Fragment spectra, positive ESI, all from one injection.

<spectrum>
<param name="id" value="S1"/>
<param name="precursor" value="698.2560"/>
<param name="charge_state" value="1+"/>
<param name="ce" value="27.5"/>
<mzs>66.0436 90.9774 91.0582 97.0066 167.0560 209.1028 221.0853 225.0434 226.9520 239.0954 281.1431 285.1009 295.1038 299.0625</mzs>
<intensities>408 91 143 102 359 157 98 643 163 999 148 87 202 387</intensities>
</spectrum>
Reads as siloxane background ion. (p = 0.95). Observed at 23.5 min.

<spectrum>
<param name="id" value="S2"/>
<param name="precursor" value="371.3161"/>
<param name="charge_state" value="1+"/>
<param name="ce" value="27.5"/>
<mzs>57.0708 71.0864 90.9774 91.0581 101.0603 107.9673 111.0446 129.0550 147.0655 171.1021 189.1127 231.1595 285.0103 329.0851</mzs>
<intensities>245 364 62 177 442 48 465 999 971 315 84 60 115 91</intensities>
<ion>"C4H9+" "C5H11+" "" "" "C5H9O2+" "" "C6H7O2+" "C6H9O3+" "C6H11O4+" "C9H15O3+" "C9H17O4+ (C13H26 lost)" "C12H23O4+ (C10H20 lost)" "" ""</ion>
</spectrum>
[M+H]+ of C22H42O4, probably Di(2-ethylhexyl) adipate, CCCCC(CC)COC(=O)CCCCC(=O)OCC(CC)CCCC. Likely class: Fatty Acyls. (p = 0.85). Observed at 23.5 min.
Possible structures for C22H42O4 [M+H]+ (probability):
Di(2-ethylhexyl) adipate, CCCCC(CC)COC(=O)CCCCC(=O)OCC(CC)CCCC 0.85
other 0.15

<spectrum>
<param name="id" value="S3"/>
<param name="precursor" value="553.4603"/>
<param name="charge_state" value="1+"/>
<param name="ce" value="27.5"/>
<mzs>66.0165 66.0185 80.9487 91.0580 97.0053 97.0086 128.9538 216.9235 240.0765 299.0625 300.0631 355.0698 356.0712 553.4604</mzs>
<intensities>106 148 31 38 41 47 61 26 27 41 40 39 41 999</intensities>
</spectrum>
Composition C35H62NaO3+; not identified further. Another ion of the same compound would help confirm this. Observed at 23.6 min.

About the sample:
Acquired on: Thermo Q Exactive Orbitrap
This injection: method: ACN phase; reversed phase C18; positive mode; run type: blank
Project: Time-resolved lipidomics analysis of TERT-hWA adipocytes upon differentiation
